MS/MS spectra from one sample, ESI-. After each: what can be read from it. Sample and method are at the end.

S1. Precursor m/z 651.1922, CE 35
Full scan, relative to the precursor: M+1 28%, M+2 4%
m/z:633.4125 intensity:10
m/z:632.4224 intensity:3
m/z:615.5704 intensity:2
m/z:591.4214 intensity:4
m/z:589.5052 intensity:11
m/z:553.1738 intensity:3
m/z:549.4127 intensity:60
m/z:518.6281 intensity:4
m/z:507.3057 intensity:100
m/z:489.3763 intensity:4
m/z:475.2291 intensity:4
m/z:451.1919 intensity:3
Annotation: Tentative composition C30H35O16-. This scan alone may not settle the call. Some main peaks are unassigned, so the spectrum may be mixed. tR 2493 s.

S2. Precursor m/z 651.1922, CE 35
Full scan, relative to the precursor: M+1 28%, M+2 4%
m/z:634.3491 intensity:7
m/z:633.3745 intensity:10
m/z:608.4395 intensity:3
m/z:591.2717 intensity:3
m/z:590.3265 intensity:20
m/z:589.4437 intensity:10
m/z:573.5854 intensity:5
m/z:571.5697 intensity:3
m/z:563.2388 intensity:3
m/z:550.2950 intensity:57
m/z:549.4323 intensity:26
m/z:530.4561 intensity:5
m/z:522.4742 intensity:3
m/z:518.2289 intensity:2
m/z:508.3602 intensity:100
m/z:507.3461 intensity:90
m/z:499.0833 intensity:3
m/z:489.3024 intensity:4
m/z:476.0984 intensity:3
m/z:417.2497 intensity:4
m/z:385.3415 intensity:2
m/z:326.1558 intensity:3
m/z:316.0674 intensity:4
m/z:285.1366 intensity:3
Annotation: Tentative composition C30H35O16-. This scan alone may not settle the call. Some main peaks are unassigned, so the spectrum may be mixed. tR 2494 s.

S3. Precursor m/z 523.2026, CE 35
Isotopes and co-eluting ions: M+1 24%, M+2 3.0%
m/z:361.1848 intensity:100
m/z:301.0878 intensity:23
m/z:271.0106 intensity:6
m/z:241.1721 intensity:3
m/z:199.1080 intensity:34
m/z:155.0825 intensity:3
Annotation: Ranked ion formulas (unconfirmed): C27H31N4O5S-, score 0.09. tR 2494 s.

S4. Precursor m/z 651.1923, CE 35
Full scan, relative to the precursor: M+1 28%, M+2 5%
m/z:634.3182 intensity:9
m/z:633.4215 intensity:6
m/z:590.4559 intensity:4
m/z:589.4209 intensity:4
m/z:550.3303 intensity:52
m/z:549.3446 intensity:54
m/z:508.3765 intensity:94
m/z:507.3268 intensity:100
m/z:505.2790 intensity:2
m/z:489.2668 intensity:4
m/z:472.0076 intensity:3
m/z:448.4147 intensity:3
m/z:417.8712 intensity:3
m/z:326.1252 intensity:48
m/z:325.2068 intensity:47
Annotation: Tentative composition C30H35O16-. This scan alone may not settle the call. Some main peaks are unassigned, so the spectrum may be mixed. tR 2495 s.

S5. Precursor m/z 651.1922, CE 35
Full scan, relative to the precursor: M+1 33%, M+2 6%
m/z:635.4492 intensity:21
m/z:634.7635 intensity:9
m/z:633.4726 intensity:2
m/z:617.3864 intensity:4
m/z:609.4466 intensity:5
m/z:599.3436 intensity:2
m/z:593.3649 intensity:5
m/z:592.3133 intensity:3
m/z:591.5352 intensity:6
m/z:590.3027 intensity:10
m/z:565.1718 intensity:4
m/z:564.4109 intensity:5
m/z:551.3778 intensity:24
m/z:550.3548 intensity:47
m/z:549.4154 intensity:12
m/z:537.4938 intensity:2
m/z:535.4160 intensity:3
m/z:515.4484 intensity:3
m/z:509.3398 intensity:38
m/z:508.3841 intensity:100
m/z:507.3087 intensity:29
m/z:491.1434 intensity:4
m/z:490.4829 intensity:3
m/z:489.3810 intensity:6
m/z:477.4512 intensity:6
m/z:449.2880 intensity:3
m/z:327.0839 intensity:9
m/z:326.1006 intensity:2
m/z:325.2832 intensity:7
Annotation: Tentative composition C30H35O16-. Some main peaks are unassigned, so the spectrum may be mixed. tR 2499 s.

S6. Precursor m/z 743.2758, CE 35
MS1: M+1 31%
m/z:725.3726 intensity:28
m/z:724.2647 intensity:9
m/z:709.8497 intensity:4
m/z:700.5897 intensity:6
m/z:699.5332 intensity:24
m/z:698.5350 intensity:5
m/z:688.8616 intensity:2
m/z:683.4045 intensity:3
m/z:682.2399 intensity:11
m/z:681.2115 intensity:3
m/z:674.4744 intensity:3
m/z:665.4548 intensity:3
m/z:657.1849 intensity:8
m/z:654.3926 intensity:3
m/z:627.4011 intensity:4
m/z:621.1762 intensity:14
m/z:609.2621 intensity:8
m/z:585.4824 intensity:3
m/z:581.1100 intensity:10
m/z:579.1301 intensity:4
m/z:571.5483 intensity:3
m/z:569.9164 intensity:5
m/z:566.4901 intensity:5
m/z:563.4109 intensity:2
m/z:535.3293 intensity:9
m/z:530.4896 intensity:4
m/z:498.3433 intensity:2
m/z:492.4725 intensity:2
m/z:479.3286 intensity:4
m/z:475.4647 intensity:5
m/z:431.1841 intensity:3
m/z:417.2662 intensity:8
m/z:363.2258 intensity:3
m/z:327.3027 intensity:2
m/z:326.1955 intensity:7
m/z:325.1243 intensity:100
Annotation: Tentative composition C34H47O18-. Estimated probability 0.81. tR 2500 s.
Fragment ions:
- 417.2662 = C25H37O5-
- 325.1243 = C23H17O2-

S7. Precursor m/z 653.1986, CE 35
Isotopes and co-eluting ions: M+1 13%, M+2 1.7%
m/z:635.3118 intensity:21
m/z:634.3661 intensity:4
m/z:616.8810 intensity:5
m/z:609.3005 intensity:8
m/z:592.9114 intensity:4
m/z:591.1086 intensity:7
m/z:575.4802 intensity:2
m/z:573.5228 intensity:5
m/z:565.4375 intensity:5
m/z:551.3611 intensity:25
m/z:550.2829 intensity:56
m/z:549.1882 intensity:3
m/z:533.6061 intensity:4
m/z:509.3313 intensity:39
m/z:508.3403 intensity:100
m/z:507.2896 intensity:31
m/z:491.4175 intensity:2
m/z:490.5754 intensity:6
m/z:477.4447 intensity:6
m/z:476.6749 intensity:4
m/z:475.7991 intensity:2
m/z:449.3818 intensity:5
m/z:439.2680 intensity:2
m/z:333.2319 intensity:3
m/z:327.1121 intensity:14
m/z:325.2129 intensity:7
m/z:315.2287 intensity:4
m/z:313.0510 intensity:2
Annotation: Tentative composition C30H35O16-. What was isolated is the M+2 isotope of that ion. tR 2501 s.

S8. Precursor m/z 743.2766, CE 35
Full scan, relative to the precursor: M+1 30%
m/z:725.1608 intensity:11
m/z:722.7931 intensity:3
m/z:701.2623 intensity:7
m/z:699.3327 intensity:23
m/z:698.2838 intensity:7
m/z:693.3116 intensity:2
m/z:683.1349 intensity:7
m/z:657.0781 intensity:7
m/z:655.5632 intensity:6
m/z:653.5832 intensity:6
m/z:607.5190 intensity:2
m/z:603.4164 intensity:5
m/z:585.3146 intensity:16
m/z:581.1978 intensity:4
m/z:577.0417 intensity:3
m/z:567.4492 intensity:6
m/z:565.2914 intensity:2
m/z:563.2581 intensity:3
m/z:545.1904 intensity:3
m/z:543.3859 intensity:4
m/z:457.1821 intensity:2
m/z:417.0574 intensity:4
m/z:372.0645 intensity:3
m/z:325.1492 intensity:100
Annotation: Tentative composition C34H47O18-. Estimated probability 0.80. tR 2502 s.
Fragment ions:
- 325.1492 = C13H25O9-

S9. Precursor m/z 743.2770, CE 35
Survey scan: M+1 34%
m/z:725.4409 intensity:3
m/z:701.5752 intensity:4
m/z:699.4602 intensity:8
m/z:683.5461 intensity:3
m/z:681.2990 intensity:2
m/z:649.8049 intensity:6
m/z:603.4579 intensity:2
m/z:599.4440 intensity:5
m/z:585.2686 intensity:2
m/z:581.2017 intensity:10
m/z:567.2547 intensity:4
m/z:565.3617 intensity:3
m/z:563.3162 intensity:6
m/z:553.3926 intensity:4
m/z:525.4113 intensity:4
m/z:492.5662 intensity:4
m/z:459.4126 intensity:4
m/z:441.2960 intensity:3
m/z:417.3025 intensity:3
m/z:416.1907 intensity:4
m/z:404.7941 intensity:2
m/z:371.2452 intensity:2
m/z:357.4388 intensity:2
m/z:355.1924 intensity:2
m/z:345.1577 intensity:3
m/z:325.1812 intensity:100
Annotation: Tentative composition C34H47O18-. Estimated probability 0.57. tR 2504 s.
Fragment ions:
- 581.2017 = C31H33O11-
- 325.1812 = C21H25O3-

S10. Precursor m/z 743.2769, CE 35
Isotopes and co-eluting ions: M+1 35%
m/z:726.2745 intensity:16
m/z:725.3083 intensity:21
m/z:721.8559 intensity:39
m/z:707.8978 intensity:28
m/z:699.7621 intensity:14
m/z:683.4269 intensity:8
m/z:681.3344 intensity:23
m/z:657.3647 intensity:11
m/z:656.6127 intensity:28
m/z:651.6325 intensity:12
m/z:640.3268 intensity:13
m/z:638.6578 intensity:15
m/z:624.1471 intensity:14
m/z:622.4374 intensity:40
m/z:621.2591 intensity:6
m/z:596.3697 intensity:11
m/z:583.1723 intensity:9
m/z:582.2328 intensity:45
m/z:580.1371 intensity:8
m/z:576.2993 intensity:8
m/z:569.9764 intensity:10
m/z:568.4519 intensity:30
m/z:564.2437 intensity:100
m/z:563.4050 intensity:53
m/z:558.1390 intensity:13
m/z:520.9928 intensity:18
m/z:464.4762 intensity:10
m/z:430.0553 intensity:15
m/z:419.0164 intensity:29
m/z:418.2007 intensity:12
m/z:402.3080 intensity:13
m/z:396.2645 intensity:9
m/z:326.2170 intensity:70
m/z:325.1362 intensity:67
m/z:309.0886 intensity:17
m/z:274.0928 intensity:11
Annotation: Tentative composition C34H47O18-. This scan alone may not settle the call. Some main peaks are unassigned, so the spectrum may be mixed. tR 2507 s.

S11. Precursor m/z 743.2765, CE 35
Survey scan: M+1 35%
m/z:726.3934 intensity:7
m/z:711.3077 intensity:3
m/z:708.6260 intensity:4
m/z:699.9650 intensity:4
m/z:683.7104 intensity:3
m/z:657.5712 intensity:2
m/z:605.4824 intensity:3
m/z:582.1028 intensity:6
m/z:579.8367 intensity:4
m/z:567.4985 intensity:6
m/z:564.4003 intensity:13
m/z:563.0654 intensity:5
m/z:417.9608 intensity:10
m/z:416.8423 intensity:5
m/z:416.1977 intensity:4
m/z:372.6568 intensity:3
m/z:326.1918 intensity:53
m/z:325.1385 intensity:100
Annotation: Tentative composition C34H47O18-. This scan alone may not settle the call. Some main peaks are unassigned, so the spectrum may be mixed. tR 2508 s.

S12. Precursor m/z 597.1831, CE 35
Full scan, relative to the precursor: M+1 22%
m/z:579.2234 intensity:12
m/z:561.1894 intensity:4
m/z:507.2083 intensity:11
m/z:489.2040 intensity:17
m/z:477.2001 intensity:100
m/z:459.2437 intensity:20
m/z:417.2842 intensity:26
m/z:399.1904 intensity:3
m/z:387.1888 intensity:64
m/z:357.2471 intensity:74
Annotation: The ion is C27H33O15-. This scan alone may not settle the call. tR 2509 s.

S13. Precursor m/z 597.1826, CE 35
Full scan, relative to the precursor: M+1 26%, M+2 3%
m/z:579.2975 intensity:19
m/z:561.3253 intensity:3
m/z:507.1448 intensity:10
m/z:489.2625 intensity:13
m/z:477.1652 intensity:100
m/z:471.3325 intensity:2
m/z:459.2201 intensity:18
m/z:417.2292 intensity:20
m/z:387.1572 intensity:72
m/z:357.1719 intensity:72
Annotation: The ion is C27H33O15-. This scan alone may not settle the call. tR 2511 s.

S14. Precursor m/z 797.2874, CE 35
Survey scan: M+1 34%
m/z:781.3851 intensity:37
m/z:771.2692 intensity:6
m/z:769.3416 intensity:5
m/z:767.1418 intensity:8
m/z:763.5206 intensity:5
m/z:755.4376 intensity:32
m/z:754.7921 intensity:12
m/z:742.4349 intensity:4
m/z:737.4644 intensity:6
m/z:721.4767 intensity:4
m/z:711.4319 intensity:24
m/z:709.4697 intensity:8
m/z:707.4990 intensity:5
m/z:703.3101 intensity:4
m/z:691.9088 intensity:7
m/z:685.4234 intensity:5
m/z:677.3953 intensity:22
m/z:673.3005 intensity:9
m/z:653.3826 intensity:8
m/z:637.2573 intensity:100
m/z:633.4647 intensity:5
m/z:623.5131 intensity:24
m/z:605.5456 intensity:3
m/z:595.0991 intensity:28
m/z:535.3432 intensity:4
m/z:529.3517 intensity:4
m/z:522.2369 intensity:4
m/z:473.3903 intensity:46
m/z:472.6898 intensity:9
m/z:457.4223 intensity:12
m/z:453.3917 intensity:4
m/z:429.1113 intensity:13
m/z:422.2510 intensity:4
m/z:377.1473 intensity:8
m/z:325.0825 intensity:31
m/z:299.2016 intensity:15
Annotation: Tentative composition C37H49O19-. Some main peaks are unassigned, so the spectrum may be mixed. tR 2521 s.

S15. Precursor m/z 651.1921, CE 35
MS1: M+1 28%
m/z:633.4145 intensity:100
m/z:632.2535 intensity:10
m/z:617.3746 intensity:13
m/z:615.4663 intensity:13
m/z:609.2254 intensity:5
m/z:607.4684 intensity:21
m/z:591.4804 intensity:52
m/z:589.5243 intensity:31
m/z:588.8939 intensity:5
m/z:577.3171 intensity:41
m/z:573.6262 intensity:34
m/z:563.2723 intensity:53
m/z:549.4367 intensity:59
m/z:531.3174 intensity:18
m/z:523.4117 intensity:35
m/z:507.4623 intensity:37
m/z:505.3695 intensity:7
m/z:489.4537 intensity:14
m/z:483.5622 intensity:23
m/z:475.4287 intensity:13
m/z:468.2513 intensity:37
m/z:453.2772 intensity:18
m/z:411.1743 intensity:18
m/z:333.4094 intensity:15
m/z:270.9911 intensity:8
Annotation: Tentative composition C30H35O16-. Some main peaks are unassigned, so the spectrum may be mixed. tR 2526 s.

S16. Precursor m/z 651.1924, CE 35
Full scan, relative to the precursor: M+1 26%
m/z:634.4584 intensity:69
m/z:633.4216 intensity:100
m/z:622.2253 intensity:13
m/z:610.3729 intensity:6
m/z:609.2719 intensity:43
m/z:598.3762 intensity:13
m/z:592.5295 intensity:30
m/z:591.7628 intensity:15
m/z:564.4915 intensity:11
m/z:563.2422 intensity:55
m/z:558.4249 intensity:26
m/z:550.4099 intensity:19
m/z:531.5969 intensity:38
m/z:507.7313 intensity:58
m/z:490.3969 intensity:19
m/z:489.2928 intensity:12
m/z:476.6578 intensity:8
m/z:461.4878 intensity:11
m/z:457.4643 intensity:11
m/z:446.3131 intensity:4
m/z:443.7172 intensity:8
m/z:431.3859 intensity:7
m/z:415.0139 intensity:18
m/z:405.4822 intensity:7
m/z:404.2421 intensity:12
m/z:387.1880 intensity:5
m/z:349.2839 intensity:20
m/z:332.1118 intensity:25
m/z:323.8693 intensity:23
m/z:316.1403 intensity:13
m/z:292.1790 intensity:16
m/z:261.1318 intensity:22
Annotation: Tentative composition C30H35O16-. Some main peaks are unassigned, so the spectrum may be mixed. tR 2528 s.

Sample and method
Listed for the study as a whole: Petroselinum crispum, blank sample
Instrument: LTQ-FT (Thermo Fisher Scientific)
Sample: tissue: shoot; organism: Petroselinum crispum; treatment: cultivation shelf grown, 15N labeled; cultivar: Paramount
Dataset: LC-MS analysis of parsley
